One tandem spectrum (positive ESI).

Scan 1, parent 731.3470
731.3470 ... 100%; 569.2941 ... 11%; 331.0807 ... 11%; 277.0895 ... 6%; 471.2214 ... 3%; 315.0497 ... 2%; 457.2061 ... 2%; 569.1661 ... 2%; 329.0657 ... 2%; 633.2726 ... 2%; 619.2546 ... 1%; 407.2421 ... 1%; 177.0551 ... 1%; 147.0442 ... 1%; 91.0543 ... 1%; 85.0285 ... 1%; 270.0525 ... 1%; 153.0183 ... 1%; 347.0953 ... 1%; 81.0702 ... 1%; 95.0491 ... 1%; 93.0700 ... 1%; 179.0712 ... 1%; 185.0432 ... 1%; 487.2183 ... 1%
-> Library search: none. Formula candidates: C33H56NaO16+ 0.11. Precursor loses C6H10O5 to 569.2941, C12H20O10 to 407.2421. By mass alone: 95.0491 C6H7O+, 93.0700 C7H9+, 91.0543 C7H7+, 85.0285 C4H5O2+, 81.0702 C6H9+. Retention 9.5 min.

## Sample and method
Source given for the study: Solanum lycopersicum
Mass spectrometer: Q Exactive
This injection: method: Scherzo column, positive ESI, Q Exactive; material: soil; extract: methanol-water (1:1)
Title: Tomato Endophyte Positive Mode
